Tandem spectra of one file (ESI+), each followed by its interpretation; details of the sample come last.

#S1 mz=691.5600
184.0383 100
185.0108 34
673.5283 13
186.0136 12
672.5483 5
Reads as inorganic or metal-containing ion. A better scan would help confirm this. (p = 0.59). Observed at 1027 s.

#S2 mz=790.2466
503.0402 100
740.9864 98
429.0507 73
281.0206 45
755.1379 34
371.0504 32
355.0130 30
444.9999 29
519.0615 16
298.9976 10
Reads as siloxane background ion. A better scan would help confirm this. (p = 0.93). Observed at 1028 s.

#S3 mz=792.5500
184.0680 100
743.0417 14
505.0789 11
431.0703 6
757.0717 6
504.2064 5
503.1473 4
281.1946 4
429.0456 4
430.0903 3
Tentative composition C45H79NO8P+. Some main peaks are unassigned, so the spectrum may be mixed. Observed at 1029 s.

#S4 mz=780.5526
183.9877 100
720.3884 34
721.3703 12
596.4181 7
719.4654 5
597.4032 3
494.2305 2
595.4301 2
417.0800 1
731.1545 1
Tentative composition C44H79NO8P+. Observed at 1029 s.

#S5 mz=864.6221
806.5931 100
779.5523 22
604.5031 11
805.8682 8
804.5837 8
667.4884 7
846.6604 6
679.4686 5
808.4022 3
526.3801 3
Tentative composition C46H90NO11S+. A better scan would help confirm this. (p = 0.72). Observed at 1034 s.

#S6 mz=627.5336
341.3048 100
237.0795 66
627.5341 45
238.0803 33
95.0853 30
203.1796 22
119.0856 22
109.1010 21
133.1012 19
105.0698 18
Tentative composition C41H71O4+. (p = 0.69). Observed at 1035 s.

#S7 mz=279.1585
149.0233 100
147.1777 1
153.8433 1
Likely formula C16H22O4 ([M+H]+, ion C16H23O4+). (p = 0.79). Observed at 1042 s.
Candidates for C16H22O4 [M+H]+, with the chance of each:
  0.27 Dibutyl phthalate, CCCCOC(=O)c1ccccc1C(=O)OCCCC
  0.05 Diisobutyl phthalate, CC(C)COC(=O)c1ccccc1C(=O)OCC(C)C
  0.05 Octyl hydrogen phthalate, CCCCCCCCOC(=O)c1ccccc1C(=O)O
  0.63 other

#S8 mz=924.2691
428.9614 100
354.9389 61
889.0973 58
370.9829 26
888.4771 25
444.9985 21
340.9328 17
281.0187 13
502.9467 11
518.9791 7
Reads as siloxane background ion. A better scan would help confirm this. (p = 0.93). Observed at 1045 s.

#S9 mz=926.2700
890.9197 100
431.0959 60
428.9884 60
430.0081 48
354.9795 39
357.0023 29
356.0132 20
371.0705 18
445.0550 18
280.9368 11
Reads as siloxane background ion. A better scan would help confirm this. (p = 0.93). Observed at 1045 s.

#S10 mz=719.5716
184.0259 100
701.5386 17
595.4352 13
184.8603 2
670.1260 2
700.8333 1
Tentative composition C39H80N2O7P+. A better scan would help confirm this. Observed at 1049 s.

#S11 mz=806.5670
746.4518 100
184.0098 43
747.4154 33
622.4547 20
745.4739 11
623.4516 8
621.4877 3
Composition C46H81NO8P+; not identified further. A better scan would help confirm this. Some main peaks are unassigned, so the spectrum may be mixed. Observed at 1055 s.

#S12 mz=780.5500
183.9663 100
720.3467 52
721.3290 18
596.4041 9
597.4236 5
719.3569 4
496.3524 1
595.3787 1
Tentative composition C44H79NO8P+. A better scan would help confirm this. Some main peaks are unassigned, so the spectrum may be mixed. Observed at 1055 s.

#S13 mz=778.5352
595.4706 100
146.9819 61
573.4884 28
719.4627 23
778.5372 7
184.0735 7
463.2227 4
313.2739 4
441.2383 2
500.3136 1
Losses from the precursor: C3H9N to 719.4627. Main product ions: 719.4627 C39H69NaO8P+, 573.4884 C37H65O4+, 463.2227 C23H37NaO6P+, 146.9819 C2H5NaO4P+. Tentative composition C42H78NNaO8P+. Class: Glycerophospholipids. (p = 0.51). Observed at 1073 s.

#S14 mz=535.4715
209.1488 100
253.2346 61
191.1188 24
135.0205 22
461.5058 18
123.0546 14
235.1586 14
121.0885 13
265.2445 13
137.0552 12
Composition C34H63O4+; not identified further. A better scan would help confirm this. Some main peaks are unassigned, so the spectrum may be mixed. Observed at 1078 s.

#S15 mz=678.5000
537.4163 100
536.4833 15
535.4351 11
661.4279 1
Reads as inorganic or metal-containing ion. A better scan would help confirm this. (p = 0.78). Observed at 1083 s.

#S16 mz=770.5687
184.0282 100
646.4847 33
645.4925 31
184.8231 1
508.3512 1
Tentative composition C43H81NO8P+. Class: Glycerophospholipids. A better scan would help confirm this. (p = 0.78). Observed at 1085 s.

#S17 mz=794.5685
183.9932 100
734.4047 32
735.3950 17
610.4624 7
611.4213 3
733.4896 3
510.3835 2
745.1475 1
Tentative composition C45H81NO8P+. Observed at 1086 s.

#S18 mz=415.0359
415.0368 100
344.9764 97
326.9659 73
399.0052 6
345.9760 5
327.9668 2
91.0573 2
Reads as inorganic or metal-containing ion. (p = 0.80). Observed at 1107 s.

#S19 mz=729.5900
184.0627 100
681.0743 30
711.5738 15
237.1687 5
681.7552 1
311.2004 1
A weak lead: SM 36:2;O2, C41H81N2O6P, [M+H]+. A better scan would help confirm this. (p = 0.67). Observed at 1113 s.

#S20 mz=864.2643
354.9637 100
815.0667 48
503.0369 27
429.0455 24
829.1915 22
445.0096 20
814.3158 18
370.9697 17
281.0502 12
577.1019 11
Reads as siloxane background ion. A better scan would help confirm this. (p = 0.93). Observed at 1127 s.

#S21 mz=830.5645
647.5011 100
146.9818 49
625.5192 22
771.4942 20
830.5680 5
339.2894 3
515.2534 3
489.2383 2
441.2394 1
Losses from the precursor: C3H9N to 771.4942. Likely formula C46H82NO8P ([M+Na]+, ion C46H82NNaO8P+). (p = 0.78). Observed at 1129 s.

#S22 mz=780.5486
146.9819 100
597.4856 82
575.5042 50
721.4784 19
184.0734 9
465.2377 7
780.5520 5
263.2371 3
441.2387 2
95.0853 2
Losses from the precursor: C3H9N to 721.4784. Likely formula C42H80NO8P ([M+Na]+, ion C42H80NNaO8P+). (p = 0.83). Observed at 1143 s.

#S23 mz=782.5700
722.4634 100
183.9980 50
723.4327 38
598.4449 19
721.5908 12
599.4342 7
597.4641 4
Tentative composition C44H81NO8P+. A better scan would help confirm this. Some main peaks are unassigned, so the spectrum may be mixed. Observed at 1145 s.

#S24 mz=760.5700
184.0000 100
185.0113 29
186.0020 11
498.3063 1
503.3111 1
Tentative composition C45H78NO8+. Observed at 1151 s.

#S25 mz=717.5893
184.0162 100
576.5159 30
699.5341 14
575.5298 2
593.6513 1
Tentative composition C40H82N2O6P+. A better scan would help confirm this. (p = 0.78). Observed at 1157 s.

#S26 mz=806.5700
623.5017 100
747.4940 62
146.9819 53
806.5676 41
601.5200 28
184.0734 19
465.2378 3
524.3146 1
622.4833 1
Probably PC 36:3, C44H82NO8P, as [M+Na]+. (p = 0.84). Observed at 1159 s.

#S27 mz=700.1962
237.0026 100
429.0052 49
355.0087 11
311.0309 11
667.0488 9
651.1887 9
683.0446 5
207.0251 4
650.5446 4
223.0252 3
Reads as siloxane background ion. A better scan would help confirm this. (p = 0.93). Observed at 1168 s.

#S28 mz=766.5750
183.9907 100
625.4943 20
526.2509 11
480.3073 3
Tentative composition C44H81NO7P+. A better scan would help confirm this. Observed at 1174 s.

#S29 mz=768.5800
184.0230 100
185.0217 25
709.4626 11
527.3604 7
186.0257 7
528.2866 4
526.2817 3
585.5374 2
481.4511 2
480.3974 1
Tentative composition C44H81NO7P+. What was isolated is the M+2 isotope of that ion. Observed at 1176 s.

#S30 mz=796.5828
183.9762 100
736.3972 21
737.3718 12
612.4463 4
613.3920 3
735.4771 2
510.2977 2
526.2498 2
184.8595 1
Tentative composition C45H83NO8P+. A better scan would help confirm this. (p = 0.88). Observed at 1177 s.

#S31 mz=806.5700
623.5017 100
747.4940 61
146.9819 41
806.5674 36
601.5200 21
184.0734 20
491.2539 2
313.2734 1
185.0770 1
Probably PC 36:3, C44H82NO8P, as [M+Na]+. (p = 0.84). Observed at 1180 s.

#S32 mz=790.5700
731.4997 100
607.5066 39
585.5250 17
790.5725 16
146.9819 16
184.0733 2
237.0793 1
Losses from the precursor: C3H9N to 731.4997. Likely formula C44H82NO7P ([M+Na]+, ion C44H82NNaO7P+). (p = 0.77). Observed at 1194 s.

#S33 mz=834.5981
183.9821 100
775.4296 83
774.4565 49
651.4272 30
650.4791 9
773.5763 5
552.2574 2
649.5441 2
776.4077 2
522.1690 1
Tentative composition C48H85NO8P+. A better scan would help confirm this. Some main peaks are unassigned, so the spectrum may be mixed. Observed at 1195 s.

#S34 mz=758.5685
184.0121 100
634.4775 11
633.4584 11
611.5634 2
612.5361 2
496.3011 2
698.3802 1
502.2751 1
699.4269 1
Tentative composition C42H81NO8P+. A better scan would help confirm this. Observed at 1198 s.

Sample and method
Organism: Homo sapiens
Instrument: LTQ Velos ETD
Study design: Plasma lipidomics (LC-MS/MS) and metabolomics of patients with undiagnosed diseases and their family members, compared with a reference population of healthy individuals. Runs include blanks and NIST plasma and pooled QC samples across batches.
Sample: method: LC-MS/MS lipidomics, positive mode; material: blood plasma; clinical group: undiagnosed disease network participant (proband or relative)
Title: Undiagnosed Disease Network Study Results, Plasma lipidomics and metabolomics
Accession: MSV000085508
